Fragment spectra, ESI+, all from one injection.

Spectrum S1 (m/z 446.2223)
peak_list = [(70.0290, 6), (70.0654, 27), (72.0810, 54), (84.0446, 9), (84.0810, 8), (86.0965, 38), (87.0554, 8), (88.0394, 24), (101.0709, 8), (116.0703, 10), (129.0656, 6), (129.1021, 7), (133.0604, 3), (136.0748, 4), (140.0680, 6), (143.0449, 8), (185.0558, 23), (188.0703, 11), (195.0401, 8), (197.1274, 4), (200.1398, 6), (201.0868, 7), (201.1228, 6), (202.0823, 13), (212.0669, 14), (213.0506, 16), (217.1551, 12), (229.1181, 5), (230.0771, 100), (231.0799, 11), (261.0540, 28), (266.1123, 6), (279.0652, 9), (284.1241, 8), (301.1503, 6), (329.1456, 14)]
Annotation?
Best ion formula, uncertain: C18H32N5O8+. A better scan would help confirm this. (p = 0.65). tR 1.0 min.
Peak formulas, by exact mass: m/z 70.0290 C3H4NO+ | m/z 70.0654 C4H8N+ | m/z 72.0810 C4H10N+ | m/z 84.0446 C4H6NO+ | m/z 84.0810 C5H10N+ | m/z 86.0965 C5H12N+ | m/z 87.0554 C3H7N2O+ | m/z 88.0394 C3H6NO2+ | m/z 101.0709 C4H9N2O+ | m/z 116.0703 C5H10NO2+ | m/z 129.0656 C5H9N2O2+ | m/z 129.1021 C6H13N2O+ | m/z 143.0449 C5H7N2O3+ | m/z 185.0558 C7H9N2O4+ | m/z 188.0703 C11H10NO2+ | m/z 195.0401 C8H7N2O4+ | m/z 200.1398 C9H18N3O2+ | m/z 201.0868 C8H13N2O4+ | m/z 201.1228 C9H17N2O3+ | m/z 202.0823 C7H12N3O4+ | m/z 212.0669 C8H10N3O4+ | m/z 213.0506 C8H9N2O5+ | m/z 217.1551 C10H21N2O3+ | m/z 229.1181 C10H17N2O4+ | m/z 230.0771 C8H12N3O5+ | m/z 284.1241 C12H18N3O5+ | m/z 301.1503 C12H21N4O5+ | m/z 329.1456 C13H21N4O6+

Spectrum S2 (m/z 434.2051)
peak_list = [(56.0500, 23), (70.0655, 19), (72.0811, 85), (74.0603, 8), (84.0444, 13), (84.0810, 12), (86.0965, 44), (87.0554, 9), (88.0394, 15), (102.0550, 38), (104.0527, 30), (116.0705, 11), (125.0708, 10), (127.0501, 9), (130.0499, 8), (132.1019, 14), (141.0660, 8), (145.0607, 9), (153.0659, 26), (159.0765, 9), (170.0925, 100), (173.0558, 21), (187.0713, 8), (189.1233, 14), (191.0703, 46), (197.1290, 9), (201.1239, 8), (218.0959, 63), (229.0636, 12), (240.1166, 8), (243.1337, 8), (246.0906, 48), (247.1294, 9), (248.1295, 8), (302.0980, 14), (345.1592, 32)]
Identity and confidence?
By mass alone: 173.0558 C6H9N2O4+, 170.0925 C7H12N3O2+, 159.0765 C6H11N2O3+, 153.0659 C7H9N2O2+, 145.0607 C5H9N2O3+, 141.0660 C6H9N2O2+, 132.1019 C6H14NO2+, 130.0499 C5H8NO3+, 127.0501 C5H7N2O2+, 125.0708 C6H9N2O+, 116.0705 C5H10NO2+, 102.0550 C4H8NO2+, 88.0394 C3H6NO2+, 87.0554 C3H7N2O+, 86.0965 C5H12N+, 84.0810 C5H10N+, 84.0444 C4H6NO+, 74.0603 C3H8NO+, 72.0811 C4H10N+, 70.0655 C4H8N+, 56.0500 C3H6N+. Often a marker: 86.0965 (leucine or isoleucine immonium), 70.0655 (proline immonium); isomers are possible. tR 1.1 min.

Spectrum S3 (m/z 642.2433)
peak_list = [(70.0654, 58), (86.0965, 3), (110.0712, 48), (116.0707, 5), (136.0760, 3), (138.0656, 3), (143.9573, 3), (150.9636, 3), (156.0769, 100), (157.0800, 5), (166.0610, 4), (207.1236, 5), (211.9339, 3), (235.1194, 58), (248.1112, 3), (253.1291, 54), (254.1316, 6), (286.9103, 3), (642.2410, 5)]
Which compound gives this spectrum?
By mass alone: 156.0769 C6H10N3O2+, 116.0707 C5H10NO2+, 110.0712 C5H8N3+, 70.0654 C4H8N+. Often a marker: 110.0712 (histidine immonium), 70.0654 (proline immonium); isomers are possible. tR 1.2 min.

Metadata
Organism or sample type: Mus musculus
MS platform: Q Exactive
Preparation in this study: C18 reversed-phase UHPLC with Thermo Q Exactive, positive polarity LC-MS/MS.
Study design: Untargeted metabolomics of mice exposed to sleep disruption.
This injection: treatment: sleep disruption (group not specified); method: C18 reversed-phase UHPLC, positive mode, Q Exactive; strain: C57BL/6N
Study: ONR MouseStudy
Accession: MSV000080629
